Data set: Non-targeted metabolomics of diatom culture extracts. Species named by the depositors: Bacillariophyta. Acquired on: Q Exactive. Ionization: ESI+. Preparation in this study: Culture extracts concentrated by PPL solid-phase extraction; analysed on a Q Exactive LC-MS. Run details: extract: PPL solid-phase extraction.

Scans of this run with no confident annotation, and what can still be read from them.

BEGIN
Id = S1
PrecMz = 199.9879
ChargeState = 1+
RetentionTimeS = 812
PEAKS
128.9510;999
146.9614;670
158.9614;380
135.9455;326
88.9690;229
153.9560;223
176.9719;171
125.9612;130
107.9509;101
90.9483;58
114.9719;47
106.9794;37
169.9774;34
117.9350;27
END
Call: Reads as inorganic or metal-containing ion. Confidence 0.80.

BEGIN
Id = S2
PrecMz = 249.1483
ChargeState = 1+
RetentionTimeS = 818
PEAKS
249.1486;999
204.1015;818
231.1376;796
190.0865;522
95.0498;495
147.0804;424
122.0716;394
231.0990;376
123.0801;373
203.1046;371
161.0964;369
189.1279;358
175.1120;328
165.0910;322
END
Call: Ion C15H21O3+, likely [M+H]+ of C15H20O3; structure open. Confidence 0.86.
Fragment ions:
- 95.0498 = C6H7O+
- 147.0804 = C10H11O+
- 161.0964 = C11H13O+
- 165.0910 = C10H13O2+
- 175.1120 = C12H15O+
- 189.1279 = C13H17O+
- 231.1376 = C15H19O2+
- 249.1486 = precursor

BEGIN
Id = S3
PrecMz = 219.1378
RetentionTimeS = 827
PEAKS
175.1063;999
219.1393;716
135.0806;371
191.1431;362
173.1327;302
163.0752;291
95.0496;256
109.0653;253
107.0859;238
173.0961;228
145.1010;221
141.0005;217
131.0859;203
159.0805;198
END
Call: Ion formula C14H19O2+; adduct and structure open. Confidence 0.99.
Fragment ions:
- 95.0496 = C6H7O+
- 107.0859 = C8H11+
- 109.0653 = C7H9O+
- 131.0859 = C10H11+
- 159.0805 = C11H11O+
- 163.0752 = C10H11O2+
- 173.0961 = C12H13O+
- 173.1327 = C13H17+
- 191.1431 = C13H19O+
- 219.1393 = precursor

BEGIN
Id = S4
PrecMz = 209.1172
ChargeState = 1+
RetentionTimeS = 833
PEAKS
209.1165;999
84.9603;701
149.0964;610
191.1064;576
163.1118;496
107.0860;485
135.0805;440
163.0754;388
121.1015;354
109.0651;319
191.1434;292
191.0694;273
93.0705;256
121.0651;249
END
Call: Ion formula C12H17O3+; adduct and structure open. Confidence 1.00.
Fragment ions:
- 93.0705 = C7H9+
- 107.0860 = C8H11+
- 109.0651 = C7H9O+
- 121.0651 = C8H9O+
- 163.0754 = C10H11O2+
- 163.1118 = C11H15O+
- 191.1064 = C12H15O2+
- 209.1165 = precursor

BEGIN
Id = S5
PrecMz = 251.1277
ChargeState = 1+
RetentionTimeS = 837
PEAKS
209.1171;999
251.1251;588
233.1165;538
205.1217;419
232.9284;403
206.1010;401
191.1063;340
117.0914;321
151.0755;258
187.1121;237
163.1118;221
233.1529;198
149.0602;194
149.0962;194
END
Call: Losses from the precursor: H2O to 233.1165, C2H2O to 209.1171, CH2O2 to 205.1217, C2H4O2 to 191.1063. Low-mass fragments fit 163.1118 C11H15O+, 151.0755 C9H11O2+, 117.0914 C6H13O2+.

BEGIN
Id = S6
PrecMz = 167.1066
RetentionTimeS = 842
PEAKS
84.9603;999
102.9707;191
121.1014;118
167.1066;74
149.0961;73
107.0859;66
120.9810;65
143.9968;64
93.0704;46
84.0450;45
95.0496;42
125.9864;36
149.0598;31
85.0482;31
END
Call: Tentative composition C10H15O2+. Some main peaks are unassigned, so the spectrum may be mixed.

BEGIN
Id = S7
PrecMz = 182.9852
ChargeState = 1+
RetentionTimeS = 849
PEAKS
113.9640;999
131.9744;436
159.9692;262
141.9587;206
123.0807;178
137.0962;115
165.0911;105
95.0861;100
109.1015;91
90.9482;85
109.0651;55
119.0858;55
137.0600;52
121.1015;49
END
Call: Reads as inorganic or metal-containing ion. A better scan would help confirm this. Confidence 0.78.

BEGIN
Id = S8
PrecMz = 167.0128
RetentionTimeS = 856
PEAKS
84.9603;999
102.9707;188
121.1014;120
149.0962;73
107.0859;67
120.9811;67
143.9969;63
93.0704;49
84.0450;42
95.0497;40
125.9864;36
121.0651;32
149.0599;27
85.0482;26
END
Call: Reads as inorganic or metal-containing ion. A better scan would help confirm this. Confidence 0.78.

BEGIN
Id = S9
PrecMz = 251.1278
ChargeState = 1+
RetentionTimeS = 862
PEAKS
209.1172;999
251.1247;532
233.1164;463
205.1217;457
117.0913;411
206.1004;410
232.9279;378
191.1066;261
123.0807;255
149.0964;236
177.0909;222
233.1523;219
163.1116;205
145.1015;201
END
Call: Losses from the precursor: H2O to 233.1164, C2H2O to 209.1172, CH2O2 to 205.1217, C2H4O2 to 191.1066. Low-mass fragments fit 163.1116 C11H15O+, 117.0913 C6H13O2+.

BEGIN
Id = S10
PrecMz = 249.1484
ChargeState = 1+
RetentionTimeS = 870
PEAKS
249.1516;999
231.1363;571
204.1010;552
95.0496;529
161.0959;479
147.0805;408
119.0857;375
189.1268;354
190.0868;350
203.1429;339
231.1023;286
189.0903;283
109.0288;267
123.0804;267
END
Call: Losses from the precursor: CH2O2 to 203.1429, C2H4O2 to 189.1268. Low-mass fragments fit 161.0959 C11H13O+, 119.0857 C9H11+, 109.0288 C6H5O2+, 95.0496 C6H7O+.

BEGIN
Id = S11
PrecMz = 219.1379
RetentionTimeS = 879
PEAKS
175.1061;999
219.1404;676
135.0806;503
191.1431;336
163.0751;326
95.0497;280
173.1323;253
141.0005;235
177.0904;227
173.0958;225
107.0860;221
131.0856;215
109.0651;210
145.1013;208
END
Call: Losses from the precursor: CO to 191.1431, C3H6 to 177.0904, CH2O2 to 173.1323, C4H8 to 163.0751. Low-mass fragments fit 173.1323 C13H17+, 173.0958 C12H13O+, 131.0856 C10H11+, 109.0651 C7H9O+, 107.0860 C8H11+, 95.0497 C6H7O+.

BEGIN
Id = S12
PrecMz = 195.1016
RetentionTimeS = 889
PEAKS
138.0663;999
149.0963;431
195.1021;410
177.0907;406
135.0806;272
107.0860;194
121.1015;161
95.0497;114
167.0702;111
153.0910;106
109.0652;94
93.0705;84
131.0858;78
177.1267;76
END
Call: Ion C11H15O3+, likely [M+H]+ of C11H14O3; structure open. Confidence 0.91.
Fragment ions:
- 93.0705 = C7H9+
- 95.0497 = C6H7O+
- 107.0860 = C8H11+
- 109.0652 = C7H9O+
- 131.0858 = C10H11+
- 153.0910 = C9H13O2+
- 167.0702 = C9H11O3+
- 177.0907 = C11H13O2+
- 195.1021 = precursor

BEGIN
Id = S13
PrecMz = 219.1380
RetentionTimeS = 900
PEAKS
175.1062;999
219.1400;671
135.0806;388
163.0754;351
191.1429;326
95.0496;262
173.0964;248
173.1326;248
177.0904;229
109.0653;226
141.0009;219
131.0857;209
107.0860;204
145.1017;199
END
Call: Losses from the precursor: CO to 191.1429, CH2O2 to 173.1326, C2H6O to 173.0964, C4H8 to 163.0754. Low-mass fragments fit 173.1326 C13H17+, 131.0857 C10H11+, 109.0653 C7H9O+, 107.0860 C8H11+, 95.0496 C6H7O+.

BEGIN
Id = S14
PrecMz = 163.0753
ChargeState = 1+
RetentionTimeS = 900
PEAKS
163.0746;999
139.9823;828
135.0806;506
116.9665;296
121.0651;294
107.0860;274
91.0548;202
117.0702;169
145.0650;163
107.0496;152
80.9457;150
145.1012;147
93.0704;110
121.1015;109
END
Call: Ion formula C10H11O2+; adduct and structure open. Confidence 1.00.
Fragment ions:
- 91.0548 = C7H7+
- 93.0704 = C7H9+
- 107.0496 = C7H7O+
- 107.0860 = C8H11+
- 117.0702 = C9H9+
- 121.0651 = C8H9O+
- 145.0650 = C10H9O+
- 163.0746 = precursor
